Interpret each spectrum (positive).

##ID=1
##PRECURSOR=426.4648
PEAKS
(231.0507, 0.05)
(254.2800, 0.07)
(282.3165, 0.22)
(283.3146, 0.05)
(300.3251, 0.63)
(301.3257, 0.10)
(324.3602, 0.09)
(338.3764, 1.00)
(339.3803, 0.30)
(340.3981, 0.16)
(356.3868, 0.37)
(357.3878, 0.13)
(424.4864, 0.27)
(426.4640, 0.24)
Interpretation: Tentative composition C28H60NO+. This scan alone may not settle the call. RT = 11.6 min

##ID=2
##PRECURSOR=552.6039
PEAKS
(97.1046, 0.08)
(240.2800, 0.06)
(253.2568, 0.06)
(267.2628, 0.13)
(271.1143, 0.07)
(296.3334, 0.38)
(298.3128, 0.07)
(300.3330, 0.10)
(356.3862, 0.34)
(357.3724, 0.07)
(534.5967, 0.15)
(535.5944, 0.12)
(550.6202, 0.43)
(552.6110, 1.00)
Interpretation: Tentative composition C37H78NO+. This scan alone may not settle the call. RT = 10.7 min

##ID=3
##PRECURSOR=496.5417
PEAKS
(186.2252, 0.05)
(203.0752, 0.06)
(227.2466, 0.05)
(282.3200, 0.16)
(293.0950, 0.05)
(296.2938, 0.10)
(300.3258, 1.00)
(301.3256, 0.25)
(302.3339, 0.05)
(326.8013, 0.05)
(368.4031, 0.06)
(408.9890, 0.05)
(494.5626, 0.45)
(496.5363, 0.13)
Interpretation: Ion formula C33H70NO+; adduct and structure open. This scan alone may not settle the call. (p = 0.93). RT = 11.8 min.
Peak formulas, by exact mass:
- 300.3258 = C19H42NO+

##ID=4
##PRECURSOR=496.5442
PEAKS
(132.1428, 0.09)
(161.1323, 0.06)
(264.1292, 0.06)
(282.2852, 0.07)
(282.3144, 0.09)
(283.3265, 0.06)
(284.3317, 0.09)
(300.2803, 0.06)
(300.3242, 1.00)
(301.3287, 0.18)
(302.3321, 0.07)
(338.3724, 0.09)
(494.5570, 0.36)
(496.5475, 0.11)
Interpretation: Ion formula C33H70NO+; adduct and structure open. This scan alone may not settle the call. RT = 11.2 min

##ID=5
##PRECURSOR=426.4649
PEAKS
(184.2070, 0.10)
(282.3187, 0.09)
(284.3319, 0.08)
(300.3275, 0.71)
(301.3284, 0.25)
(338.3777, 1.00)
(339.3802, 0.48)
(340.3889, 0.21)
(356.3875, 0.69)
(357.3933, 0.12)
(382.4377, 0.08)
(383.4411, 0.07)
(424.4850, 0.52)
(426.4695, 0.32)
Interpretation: Tentative composition C28H60NO+. This scan alone may not settle the call. (p = 0.82). RT = 11.6 min.
Peak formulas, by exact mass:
- 426.4695 = C28H60NO+ precursor
- 356.3875 = C23H50NO+ (loss of C5H10)
- 338.3777 = C23H48N+ (loss of C5H12O)
- 300.3275 = C19H42NO+
- 284.3319 = C19H42N+
- 184.2070 = C12H26N+

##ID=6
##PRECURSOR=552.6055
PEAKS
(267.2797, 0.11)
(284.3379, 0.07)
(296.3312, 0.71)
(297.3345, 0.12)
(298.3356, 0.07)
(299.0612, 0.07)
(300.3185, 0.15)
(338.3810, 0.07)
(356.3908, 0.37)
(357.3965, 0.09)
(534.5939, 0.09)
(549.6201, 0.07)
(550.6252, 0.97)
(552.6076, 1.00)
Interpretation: Tentative composition C37H78NO+. RT = 10.6 min

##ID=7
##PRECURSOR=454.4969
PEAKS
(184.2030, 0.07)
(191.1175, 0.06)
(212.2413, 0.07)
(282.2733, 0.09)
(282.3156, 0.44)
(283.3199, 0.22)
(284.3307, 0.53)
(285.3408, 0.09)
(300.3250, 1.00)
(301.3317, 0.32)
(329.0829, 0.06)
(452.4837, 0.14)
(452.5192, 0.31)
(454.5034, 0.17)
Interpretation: Tentative composition C30H64NO+. This scan alone may not settle the call. RT = 10.7 min

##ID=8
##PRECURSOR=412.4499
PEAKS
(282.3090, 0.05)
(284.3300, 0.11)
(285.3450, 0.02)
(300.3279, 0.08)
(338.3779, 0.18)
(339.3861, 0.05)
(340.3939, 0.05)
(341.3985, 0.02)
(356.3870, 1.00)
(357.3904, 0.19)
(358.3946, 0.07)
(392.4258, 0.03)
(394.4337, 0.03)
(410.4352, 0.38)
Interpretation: Tentative composition C27H58NO+. This scan alone may not settle the call. RT = 10.7 min

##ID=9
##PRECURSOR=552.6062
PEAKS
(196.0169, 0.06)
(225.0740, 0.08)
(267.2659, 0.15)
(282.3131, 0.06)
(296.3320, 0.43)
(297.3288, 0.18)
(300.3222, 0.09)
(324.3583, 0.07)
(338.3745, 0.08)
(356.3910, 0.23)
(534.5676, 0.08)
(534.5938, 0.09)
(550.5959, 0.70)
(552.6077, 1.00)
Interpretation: Tentative composition C37H78NO+. This scan alone may not settle the call. RT = 10.5 min

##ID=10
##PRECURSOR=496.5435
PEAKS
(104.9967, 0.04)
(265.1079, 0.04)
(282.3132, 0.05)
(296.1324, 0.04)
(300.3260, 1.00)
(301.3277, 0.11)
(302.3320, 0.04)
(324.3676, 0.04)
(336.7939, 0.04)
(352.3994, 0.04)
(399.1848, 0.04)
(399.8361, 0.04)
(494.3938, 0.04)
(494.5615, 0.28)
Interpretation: Ion formula C33H70NO+; adduct and structure open. This scan alone may not settle the call. (p = 0.96). RT = 11.7 min.
Peak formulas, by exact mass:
- 300.3260 = C19H42NO+

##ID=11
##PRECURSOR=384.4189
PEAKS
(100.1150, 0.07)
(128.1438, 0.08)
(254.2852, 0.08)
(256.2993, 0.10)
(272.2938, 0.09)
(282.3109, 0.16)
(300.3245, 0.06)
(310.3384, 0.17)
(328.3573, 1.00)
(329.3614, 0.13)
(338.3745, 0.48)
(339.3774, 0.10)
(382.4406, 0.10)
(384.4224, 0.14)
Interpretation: Ion formula C25H54NO+; adduct and structure open. This scan alone may not settle the call. RT = 12.0 min

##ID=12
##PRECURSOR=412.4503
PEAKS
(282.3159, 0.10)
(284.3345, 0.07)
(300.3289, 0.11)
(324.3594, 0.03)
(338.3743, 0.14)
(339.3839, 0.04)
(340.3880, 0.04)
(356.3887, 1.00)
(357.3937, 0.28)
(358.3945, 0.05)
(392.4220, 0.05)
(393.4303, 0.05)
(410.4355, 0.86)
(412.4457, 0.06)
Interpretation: Tentative composition C27H58NO+. This scan alone may not settle the call. RT = 10.7 min

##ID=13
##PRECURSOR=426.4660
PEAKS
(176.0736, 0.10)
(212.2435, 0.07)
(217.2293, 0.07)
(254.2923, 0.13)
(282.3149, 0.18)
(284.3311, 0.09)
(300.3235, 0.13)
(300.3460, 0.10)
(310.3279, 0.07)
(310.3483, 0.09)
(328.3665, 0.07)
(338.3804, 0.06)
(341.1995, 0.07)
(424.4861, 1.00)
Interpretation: Tentative composition C28H60NO+. This scan alone may not settle the call. Much of the strong signal is not assigned to this ion. RT = 11.4 min

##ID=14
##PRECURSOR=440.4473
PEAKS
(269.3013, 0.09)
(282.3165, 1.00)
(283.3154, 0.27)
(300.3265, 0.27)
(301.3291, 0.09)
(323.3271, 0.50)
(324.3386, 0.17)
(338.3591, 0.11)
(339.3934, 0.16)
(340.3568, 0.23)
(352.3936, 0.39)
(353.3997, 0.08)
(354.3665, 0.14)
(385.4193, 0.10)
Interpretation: Tentative composition C28H58NO2+. This scan alone may not settle the call. (p = 0.82). RT = 10.5 min.
Peak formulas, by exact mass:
- 352.3936 = C24H50N+ (loss of C4H8O2)
- 340.3568 = C22H46NO+
- 300.3265 = C19H42NO+
- 282.3165 = C19H40N+

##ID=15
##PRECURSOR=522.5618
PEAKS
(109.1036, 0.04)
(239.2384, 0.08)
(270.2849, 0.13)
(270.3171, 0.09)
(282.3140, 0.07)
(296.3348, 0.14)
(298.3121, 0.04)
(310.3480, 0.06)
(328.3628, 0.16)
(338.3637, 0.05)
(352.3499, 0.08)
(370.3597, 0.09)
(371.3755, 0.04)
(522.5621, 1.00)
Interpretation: Tentative composition C35H72NO+. This scan alone may not settle the call. RT = 10.7 min

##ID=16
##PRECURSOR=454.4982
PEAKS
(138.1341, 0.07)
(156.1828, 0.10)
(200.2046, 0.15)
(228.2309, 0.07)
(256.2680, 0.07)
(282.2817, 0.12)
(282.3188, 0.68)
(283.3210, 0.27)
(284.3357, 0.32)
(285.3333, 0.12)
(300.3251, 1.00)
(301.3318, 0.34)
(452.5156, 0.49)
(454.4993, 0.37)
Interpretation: Tentative composition C30H64NO+. This scan alone may not settle the call. RT = 10.5 min

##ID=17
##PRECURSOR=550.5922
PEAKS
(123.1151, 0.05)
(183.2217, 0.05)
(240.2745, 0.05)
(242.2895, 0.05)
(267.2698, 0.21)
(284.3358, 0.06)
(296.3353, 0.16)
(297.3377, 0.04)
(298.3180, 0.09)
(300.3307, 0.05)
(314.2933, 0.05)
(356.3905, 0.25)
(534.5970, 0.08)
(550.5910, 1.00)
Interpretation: Tentative composition C37H76NO+. RT = 12.0 min

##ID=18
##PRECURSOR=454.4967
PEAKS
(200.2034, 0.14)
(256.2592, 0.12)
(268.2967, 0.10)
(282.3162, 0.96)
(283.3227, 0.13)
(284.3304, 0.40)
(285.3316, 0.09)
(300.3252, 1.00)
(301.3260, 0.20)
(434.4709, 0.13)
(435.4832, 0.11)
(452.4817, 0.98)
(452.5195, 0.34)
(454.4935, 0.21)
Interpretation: Tentative composition C30H64NO+. (p = 0.77). RT = 10.6 min.
Peak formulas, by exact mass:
- 300.3252 = C19H42NO+
- 284.3304 = C19H42N+
- 282.3162 = C19H40N+

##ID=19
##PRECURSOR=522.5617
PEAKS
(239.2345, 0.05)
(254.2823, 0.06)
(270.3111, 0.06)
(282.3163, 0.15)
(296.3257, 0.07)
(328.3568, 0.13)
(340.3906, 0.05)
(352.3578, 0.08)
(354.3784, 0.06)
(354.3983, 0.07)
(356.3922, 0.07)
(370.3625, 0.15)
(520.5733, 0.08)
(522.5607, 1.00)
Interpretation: Tentative composition C35H72NO+. This scan alone may not settle the call. RT = 10.7 min

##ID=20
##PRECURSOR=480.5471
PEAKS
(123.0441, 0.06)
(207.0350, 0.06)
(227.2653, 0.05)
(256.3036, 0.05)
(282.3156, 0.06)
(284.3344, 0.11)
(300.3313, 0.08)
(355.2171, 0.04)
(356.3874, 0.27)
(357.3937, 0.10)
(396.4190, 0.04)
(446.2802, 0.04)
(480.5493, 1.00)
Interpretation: Tentative composition C33H70N+. This scan alone may not settle the call. RT = 11.3 min

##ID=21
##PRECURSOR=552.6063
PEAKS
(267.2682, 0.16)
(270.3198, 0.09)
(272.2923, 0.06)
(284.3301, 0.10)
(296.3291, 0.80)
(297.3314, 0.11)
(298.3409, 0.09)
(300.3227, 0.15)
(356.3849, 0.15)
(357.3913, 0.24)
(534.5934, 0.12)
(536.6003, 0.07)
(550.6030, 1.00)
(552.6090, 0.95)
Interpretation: Tentative composition C37H78NO+. This scan alone may not settle the call. RT = 10.6 min

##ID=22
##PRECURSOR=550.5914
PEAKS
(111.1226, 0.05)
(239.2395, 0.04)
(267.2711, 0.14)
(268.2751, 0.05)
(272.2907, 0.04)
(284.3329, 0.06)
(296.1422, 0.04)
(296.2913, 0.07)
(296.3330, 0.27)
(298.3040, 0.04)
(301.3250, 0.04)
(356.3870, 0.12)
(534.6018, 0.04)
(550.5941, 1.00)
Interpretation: Tentative composition C37H76NO+. This scan alone may not settle the call. RT = 12.0 min

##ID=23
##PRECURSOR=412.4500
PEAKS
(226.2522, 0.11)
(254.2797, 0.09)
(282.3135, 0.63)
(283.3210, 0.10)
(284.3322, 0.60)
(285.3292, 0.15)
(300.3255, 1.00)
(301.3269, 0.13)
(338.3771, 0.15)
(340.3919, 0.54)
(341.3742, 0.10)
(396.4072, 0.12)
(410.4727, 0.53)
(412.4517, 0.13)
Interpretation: Tentative composition C27H58NO+. This scan alone may not settle the call. RT = 10.5 min

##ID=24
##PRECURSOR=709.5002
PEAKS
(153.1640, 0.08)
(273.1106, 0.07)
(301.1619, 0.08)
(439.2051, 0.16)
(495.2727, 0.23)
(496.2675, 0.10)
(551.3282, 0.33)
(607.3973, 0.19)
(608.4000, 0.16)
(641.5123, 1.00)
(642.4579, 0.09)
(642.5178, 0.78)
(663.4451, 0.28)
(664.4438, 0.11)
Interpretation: Losses from the precursor: C2H7N to 664.4438. Small ions: 153.1640 C11H21+. No formula scored well. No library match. RT = 10.6 min

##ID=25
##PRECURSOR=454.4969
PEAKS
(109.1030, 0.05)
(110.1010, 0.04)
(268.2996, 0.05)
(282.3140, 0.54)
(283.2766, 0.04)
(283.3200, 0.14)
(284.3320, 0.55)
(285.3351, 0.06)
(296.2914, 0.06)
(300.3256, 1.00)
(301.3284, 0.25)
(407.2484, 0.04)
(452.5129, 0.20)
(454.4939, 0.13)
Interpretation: Tentative composition C30H64NO+. This scan alone may not settle the call. (p = 0.76). RT = 10.6 min.
Peak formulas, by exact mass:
- 300.3256 = C19H42NO+
- 284.3320 = C19H42N+
- 268.2996 = C18H38N+

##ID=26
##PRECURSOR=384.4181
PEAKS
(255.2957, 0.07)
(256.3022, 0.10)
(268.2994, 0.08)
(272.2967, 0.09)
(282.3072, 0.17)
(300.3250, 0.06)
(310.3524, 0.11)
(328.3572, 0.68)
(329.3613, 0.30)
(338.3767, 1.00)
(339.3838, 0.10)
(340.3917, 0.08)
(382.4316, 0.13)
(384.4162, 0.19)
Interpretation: Ion formula C25H54NO+; adduct and structure open. This scan alone may not settle the call. RT = 12.0 min

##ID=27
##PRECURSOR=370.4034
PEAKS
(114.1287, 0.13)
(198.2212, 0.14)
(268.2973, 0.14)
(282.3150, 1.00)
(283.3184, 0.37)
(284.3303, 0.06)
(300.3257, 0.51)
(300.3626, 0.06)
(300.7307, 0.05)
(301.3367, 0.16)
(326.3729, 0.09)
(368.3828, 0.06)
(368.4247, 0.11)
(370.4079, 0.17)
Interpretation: Tentative composition C24H52NO+. This scan alone may not settle the call. (p = 0.83). RT = 11.3 min.
Peak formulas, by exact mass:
- 370.4079 = C24H52NO+ precursor
- 300.3257 = C19H42NO+ (loss of C5H10)
- 284.3303 = C19H42N+ (loss of C5H10O)
- 282.3150 = C19H40N+ (loss of C5H12O)
- 198.2212 = C13H28N+
- 114.1287 = C7H16N+

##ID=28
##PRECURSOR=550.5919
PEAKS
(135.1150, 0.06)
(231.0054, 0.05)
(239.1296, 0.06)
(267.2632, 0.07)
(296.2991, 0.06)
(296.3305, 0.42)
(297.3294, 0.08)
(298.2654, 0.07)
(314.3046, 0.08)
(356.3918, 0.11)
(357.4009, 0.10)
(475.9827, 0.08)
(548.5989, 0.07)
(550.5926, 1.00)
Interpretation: Tentative composition C37H76NO+. RT = 11.9 min

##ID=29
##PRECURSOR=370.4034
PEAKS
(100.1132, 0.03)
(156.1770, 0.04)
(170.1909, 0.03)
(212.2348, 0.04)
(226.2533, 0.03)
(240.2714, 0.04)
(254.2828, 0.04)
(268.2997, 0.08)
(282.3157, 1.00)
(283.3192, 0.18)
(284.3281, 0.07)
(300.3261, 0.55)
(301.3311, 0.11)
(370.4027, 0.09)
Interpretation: Tentative composition C24H52NO+. This scan alone may not settle the call. (p = 0.81). RT = 11.3 min.
Peak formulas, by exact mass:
- 370.4027 = C24H52NO+ precursor
- 300.3261 = C19H42NO+ (loss of C5H10)
- 282.3157 = C19H40N+ (loss of C5H12O)
- 268.2997 = C18H38N+

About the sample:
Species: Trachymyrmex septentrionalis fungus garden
Mass spectrometer: maXis
Sample metadata: material: fungus garden; extract: dichloromethane:methanol 2:1; method: C18 reversed phase, ESI positive, maXis Q-TOF
Project: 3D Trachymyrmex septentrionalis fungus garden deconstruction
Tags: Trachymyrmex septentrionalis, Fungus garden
